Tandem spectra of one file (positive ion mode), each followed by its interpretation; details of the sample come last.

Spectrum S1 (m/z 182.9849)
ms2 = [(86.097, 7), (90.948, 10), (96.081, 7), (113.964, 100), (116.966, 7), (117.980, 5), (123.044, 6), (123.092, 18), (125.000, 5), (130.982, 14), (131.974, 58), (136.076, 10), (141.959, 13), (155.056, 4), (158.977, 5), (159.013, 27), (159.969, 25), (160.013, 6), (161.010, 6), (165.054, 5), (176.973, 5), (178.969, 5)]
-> Reads as inorganic or metal-containing ion. RT = 32 s

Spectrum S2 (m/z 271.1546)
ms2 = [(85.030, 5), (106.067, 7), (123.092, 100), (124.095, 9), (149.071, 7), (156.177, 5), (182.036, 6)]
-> Tentative composition C15H19N4O+. RT = 33 s.
Possible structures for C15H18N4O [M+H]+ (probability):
1,3-bis(5-amino-2-methylphenyl)urea, Cc1ccc(N)cc1NC(=O)Nc1cc(N)ccc1C 45%
1,3-bis(3-amino-4-methylphenyl)urea, Cc1ccc(NC(=O)Nc2ccc(C)c(N)c2)cc1N 5%
1,3-bis(3-amino-2-methylphenyl)urea, Cc1c(N)cccc1NC(=O)Nc1cccc(N)c1C 3%
other 47%

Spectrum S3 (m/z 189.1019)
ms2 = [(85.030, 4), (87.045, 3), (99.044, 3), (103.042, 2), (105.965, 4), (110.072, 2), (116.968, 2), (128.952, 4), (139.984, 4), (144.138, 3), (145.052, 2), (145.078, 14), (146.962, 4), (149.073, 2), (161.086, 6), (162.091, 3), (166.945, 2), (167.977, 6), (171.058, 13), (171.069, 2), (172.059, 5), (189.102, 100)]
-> Ion C11H13N2O+, likely [M+H]+ of C11H12N2O; structure open. RT = 34 s

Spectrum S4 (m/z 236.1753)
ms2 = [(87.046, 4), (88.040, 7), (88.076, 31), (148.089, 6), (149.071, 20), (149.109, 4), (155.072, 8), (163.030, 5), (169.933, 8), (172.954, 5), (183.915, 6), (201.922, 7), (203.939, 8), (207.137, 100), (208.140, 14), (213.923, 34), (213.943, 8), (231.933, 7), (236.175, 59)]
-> Small ions: 88.076 C4H10NO+. RT = 34 s

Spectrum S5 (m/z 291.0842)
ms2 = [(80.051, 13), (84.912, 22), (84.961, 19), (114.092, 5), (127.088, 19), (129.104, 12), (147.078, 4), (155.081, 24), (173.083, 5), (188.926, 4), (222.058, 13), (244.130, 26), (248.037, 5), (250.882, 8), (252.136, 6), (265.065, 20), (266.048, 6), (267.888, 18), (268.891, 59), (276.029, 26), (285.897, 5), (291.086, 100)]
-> Small ions: 129.104 C6H13N2O+, 127.088 C6H11N2O+, 80.051 C5H6N+. RT = 35 s

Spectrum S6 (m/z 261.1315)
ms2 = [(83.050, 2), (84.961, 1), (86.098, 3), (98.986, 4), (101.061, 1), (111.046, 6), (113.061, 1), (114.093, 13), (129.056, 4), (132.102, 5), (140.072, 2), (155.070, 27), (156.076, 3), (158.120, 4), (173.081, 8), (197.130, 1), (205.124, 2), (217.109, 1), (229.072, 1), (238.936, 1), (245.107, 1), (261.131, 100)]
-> Small ions: 114.093 C6H12NO+, 86.098 C5H12N+. RT = 36 s

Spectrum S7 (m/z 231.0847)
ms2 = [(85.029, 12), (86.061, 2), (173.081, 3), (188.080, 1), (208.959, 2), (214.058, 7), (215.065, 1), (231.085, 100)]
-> Neutral losses: NH3 to 214.058. Ion C9H12N4NaO2+, likely [M+Na]+ of C9H12N4O2; structure open. A better scan would help confirm this. RT = 36 s

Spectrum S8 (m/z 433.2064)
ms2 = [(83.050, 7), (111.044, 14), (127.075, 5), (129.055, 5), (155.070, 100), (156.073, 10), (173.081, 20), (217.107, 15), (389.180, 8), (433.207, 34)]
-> Assigned ions: 217.107 C10H17O5+, 111.044 C6H7O2+. Tentatively 1,4,7,14,17,20-hexaoxacyclohexacosane-8,13,21,26-tetrone, O=C1CCCCC(=O)OCCOCCOC(=O)CCCCC(=O)OCCOCCO1 (C20H32O10, [M+H]+). Class: Carboxylic acids and derivatives. RT = 37 s.
Possible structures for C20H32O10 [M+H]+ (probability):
1,4,7,14,17,20-hexaoxacyclohexacosane-8,13,21,26-tetrone, O=C1CCCCC(=O)OCCOCCOC(=O)CCCCC(=O)OCCOCCO1 67%
other 33%

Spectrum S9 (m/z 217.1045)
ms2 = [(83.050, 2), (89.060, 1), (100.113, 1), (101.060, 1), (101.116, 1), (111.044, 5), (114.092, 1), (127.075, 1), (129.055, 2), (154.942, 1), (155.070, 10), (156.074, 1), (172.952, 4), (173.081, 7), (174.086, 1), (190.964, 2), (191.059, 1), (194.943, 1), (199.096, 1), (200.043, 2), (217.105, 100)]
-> Tentative composition C9H14N4NaO+. A better scan would help confirm this. RT = 37 s

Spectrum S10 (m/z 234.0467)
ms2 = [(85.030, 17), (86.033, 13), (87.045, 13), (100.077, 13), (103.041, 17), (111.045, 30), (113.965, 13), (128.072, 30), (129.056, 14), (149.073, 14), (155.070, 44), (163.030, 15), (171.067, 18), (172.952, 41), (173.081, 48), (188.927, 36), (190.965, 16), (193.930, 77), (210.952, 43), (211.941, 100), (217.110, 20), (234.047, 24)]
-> Small ions: 128.072 C6H10NO2+, 87.045 C4H7O2+, 85.030 C4H5O2+. RT = 38 s

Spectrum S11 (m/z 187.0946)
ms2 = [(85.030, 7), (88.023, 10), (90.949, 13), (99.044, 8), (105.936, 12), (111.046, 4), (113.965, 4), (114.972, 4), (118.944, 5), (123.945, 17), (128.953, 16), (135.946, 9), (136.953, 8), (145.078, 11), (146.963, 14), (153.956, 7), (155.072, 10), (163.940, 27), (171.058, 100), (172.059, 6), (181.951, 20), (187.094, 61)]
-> Reads as inorganic or metal-containing ion. A better scan would help confirm this. RT = 38 s

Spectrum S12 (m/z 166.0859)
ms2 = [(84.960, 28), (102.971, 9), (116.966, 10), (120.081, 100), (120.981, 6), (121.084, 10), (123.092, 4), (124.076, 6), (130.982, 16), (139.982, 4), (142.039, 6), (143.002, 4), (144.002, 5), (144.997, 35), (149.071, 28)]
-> Neutral losses: CH2O2 to 120.081. [M+H]+ of C9H11NO2: Phenylalanine, NC(Cc1ccccc1)C(=O)O. RT = 39 s

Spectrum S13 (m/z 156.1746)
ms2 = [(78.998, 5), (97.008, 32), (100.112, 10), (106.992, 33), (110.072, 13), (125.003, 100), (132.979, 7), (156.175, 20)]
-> Ion formula C10H22N+; adduct and structure open. Some main peaks are unassigned, so the spectrum may be mixed. RT = 39 s

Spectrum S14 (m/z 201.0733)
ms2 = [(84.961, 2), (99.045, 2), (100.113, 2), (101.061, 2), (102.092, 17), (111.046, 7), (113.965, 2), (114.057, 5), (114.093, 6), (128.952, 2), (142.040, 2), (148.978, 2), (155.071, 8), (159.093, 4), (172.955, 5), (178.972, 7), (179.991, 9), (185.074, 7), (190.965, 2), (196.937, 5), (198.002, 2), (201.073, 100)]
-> Tentative composition C7H14NaO5+. This spectrum alone may not be enough to confirm it. RT = 39 s

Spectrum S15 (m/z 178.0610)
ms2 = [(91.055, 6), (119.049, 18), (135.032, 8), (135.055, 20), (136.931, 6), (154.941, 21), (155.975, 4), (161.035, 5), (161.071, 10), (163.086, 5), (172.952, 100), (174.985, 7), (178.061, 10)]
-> Neutral losses: HNCO to 135.055. Fragments: 161.035 C8H5N2O2+, 135.055 C7H7N2O+, 91.055 C7H7+. Ion formula C8H8N3O2+; adduct and structure open. Some main peaks are unassigned, so the spectrum may be mixed. RT = 40 s

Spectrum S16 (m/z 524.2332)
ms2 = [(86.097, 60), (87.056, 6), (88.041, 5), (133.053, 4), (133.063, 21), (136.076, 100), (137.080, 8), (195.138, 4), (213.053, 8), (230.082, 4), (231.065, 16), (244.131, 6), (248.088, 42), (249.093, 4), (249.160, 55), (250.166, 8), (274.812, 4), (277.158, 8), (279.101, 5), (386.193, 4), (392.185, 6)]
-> Ion C23H34N5O9+, likely [M+H]+ of C23H33N5O9; structure open. Class: Polypeptides. RT = 43 s.
Possible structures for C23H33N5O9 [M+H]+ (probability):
CCC(C)C(N)C(=O)NC(Cc1ccc(O)cc1)C(=O)NC(CC(=O)O)C(=O)NC(CC(N)=O)C(=O)O (in silico) 7%
CC(C)CC(N)C(=O)NC(Cc1ccc(O)cc1)C(=O)NC(CC(=O)O)C(=O)NC(CC(N)=O)C(=O)O (in silico) 6%
other 87%

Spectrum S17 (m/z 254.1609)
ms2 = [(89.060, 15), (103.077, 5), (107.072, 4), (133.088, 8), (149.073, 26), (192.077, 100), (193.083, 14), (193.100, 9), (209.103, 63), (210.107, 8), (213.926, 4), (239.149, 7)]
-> Neutral losses: C2H7N to 209.103. Small ions: 89.060 C4H9O2+. RT = 44 s

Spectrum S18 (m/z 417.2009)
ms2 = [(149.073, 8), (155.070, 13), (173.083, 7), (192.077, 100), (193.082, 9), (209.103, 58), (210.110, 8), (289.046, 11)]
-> Tentative composition C18H25N8O4+. This ion alone may not settle the call. RT = 44 s

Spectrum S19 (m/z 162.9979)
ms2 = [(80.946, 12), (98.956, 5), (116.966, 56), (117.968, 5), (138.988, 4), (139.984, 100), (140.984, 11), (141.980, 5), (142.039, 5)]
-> Reads as inorganic or metal-containing ion. RT = 45 s

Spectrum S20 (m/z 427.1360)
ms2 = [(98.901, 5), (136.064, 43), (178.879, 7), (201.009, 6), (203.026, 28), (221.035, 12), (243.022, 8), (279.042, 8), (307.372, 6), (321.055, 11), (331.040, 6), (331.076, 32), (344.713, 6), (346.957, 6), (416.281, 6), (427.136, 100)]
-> Tentatively 1,4,7,14,17-pentaoxacyclotricosane-8,13,18,23-tetrone, O=C1CCCCC(=O)OCCOC(=O)CCCCC(=O)OCCOCCO1 (C18H28O9, [M+K]+). This ion alone may not settle the call. RT = 46 s

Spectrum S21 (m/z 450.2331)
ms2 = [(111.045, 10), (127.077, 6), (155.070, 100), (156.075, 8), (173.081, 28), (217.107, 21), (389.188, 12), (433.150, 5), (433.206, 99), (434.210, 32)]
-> Neutral losses: NH3 to 433.206. Likely 1,4,7,14,17,20-hexaoxacyclohexacosane-8,13,21,26-tetrone, O=C1CCCCC(=O)OCCOCCOC(=O)CCCCC(=O)OCCOCCO1 (C20H32O10, [M+NH4]+). Class: Carboxylic acids and derivatives. RT = 46 s.
Possible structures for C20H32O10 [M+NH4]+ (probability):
1,4,7,14,17,20-hexaoxacyclohexacosane-8,13,21,26-tetrone, O=C1CCCCC(=O)OCCOCCOC(=O)CCCCC(=O)OCCOCCO1 73%
other 27%

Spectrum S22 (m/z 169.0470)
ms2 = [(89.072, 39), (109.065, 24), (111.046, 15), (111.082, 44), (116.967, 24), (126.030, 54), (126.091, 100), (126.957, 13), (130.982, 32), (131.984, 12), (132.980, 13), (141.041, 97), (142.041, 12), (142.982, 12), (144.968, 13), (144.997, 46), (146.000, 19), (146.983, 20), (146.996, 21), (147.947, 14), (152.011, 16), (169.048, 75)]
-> Tentative composition C6H10NaO4+. A better scan would help confirm this. RT = 48 s

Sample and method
Organism: Homo sapiens
Instrument: Q Exactive
Preparation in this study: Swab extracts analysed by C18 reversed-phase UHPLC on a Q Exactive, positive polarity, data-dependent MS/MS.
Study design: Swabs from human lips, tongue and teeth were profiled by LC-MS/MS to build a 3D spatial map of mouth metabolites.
Method: C18 RP-UHPLC, Q Exactive, positive mode
Material: mouth swab
Study: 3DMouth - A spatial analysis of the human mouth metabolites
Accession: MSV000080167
